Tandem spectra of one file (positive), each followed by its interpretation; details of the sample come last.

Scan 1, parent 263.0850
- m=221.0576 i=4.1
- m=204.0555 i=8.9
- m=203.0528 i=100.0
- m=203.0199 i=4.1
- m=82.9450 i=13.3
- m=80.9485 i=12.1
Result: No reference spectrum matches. Ranked ion formulas (unconfirmed): C13H15N2O2S+, score 0.08. It comes off at 16 s.

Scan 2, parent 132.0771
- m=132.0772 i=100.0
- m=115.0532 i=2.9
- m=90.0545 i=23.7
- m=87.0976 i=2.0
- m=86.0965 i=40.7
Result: Composition C4H10N3O2+; not identified further. It comes off at 17 s.

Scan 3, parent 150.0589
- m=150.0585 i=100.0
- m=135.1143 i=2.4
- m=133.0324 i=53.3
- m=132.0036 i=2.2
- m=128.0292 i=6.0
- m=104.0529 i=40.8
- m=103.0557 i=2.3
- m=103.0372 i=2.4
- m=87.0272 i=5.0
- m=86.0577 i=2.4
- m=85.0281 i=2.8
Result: [M+H]+ of C5H11NO2S, probably Methionine, CSCCC(N)C(=O)O. Class: Carboxylic acids and derivatives. A better scan would help confirm this. Confidence 0.79. It comes off at 19 s.
Possible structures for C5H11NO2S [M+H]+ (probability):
  79% Methionine, CSCCC(N)C(=O)O
  21% not listed

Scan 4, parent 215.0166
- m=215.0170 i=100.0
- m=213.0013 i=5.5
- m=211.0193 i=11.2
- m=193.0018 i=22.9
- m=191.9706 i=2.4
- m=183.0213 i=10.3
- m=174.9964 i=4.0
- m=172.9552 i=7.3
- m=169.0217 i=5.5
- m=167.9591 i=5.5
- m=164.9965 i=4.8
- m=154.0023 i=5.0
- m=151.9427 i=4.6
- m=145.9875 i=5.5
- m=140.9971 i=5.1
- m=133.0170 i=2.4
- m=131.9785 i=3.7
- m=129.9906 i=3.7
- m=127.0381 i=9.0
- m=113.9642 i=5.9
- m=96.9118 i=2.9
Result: Composition C6H8NaO7+; not identified further. Another ion of the same compound would help confirm this. It comes off at 23 s.

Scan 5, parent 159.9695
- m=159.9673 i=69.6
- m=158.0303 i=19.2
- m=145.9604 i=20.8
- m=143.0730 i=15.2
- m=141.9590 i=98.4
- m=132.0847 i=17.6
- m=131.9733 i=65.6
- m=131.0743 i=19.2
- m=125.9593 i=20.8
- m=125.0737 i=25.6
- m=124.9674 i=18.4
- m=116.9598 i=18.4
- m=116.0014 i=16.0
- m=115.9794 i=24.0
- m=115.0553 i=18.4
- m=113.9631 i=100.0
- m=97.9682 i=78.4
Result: Likely inorganic or metal-containing ion. Confidence 0.80. It comes off at 26 s.

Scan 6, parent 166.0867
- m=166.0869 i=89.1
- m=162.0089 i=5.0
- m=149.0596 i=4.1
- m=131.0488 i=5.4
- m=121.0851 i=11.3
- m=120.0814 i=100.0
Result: Assigned ions: 131.0488 C9H7O+, 120.0814 C8H10N+. [M+H]+ of C9H11NO2, probably Phenylalanine, NC(Cc1ccccc1)C(=O)O. Class: Carboxylic acids and derivatives. Confidence 0.86. It comes off at 27 s.
Possible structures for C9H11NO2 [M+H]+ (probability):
  86% Phenylalanine, NC(Cc1ccccc1)C(=O)O
  14% not listed

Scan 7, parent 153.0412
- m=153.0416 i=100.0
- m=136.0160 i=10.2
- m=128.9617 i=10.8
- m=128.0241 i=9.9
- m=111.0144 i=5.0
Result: Best ion formula, uncertain: C5H5N4O2+. It comes off at 27 s.

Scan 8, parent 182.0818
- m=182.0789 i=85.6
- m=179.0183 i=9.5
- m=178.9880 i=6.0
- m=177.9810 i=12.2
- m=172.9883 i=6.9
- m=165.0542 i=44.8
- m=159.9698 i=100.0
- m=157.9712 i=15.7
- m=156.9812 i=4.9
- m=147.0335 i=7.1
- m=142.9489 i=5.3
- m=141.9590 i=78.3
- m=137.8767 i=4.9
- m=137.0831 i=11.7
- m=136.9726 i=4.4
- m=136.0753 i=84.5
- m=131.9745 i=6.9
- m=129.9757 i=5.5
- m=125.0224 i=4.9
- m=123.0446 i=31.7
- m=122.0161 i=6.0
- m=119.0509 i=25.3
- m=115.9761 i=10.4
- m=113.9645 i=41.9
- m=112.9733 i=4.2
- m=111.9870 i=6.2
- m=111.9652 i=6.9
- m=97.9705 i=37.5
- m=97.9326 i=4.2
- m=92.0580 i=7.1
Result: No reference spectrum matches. Formula: undetermined. Neutral losses: NH3 to 165.0542, CH2O2 to 136.0753. It comes off at 28 s.

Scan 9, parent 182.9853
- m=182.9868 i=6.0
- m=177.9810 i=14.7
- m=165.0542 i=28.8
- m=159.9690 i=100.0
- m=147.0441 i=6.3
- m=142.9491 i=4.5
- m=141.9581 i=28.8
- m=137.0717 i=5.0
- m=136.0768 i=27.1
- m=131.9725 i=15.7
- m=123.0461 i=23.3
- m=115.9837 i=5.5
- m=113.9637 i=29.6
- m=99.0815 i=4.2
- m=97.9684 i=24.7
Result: Likely inorganic or metal-containing ion. Confidence 0.80. It comes off at 28 s.

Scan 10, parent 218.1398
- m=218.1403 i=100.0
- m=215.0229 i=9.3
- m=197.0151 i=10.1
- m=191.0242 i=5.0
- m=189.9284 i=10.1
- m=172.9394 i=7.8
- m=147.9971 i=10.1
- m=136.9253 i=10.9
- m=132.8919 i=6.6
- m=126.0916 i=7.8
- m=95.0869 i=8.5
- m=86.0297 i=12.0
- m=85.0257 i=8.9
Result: Best ion formula, uncertain: C10H20NO4+. A better scan would help confirm this. It comes off at 34 s.

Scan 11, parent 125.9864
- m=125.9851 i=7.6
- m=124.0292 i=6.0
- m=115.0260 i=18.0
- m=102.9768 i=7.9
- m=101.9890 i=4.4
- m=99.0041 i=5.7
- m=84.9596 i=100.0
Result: Likely calcium adduct ion: CaC3H4NO2+. A better scan would help confirm this. Confidence 0.75. It comes off at 45 s.

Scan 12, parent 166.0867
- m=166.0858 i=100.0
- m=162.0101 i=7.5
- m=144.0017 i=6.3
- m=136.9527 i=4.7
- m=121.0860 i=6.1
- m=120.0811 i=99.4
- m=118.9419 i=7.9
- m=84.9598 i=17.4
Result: [M+H]+ of C9H11NO2, probably Phenylalanine, NC(Cc1ccccc1)C(=O)O. Class: Carboxylic acids and derivatives. A better scan would help confirm this. Confidence 0.87. It comes off at 59 s.
Possible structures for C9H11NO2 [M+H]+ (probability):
  87% Phenylalanine, NC(Cc1ccccc1)C(=O)O
  13% not listed

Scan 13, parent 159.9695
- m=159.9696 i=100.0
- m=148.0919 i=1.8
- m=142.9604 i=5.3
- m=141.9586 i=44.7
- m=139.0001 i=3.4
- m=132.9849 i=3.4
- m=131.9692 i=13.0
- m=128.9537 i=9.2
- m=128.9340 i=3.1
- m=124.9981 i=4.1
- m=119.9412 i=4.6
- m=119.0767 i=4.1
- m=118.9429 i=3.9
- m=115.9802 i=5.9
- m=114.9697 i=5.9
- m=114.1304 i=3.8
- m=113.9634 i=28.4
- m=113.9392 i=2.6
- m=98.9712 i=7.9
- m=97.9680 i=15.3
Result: Likely inorganic or metal-containing ion. Confidence 0.80. It comes off at 59 s.

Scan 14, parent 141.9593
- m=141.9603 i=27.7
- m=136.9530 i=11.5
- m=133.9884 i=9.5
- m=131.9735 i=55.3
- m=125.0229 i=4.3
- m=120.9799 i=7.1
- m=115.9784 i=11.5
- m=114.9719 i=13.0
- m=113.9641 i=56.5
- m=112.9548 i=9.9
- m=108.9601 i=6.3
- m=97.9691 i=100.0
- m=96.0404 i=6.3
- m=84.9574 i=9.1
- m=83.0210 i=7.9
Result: Likely inorganic or metal-containing ion. Confidence 0.80. It comes off at 62 s.

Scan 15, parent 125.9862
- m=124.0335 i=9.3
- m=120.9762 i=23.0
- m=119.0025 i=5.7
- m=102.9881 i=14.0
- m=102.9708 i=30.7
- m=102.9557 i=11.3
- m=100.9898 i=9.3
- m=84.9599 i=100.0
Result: Likely inorganic or metal-containing ion. Confidence 0.80. It comes off at 71 s.

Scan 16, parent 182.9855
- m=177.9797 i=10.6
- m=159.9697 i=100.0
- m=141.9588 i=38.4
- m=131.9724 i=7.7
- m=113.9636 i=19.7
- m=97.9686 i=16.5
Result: Likely inorganic or metal-containing ion. Confidence 0.80. It comes off at 81 s.

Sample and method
Sample origin: Mus musculus
Acquired on: Bruker impact HD (Q-TOF)
Preparation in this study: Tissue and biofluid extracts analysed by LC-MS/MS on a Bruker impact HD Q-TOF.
Sample: material: serum; time: embryonic day 17.5; treatment: saline (vehicle control)
Data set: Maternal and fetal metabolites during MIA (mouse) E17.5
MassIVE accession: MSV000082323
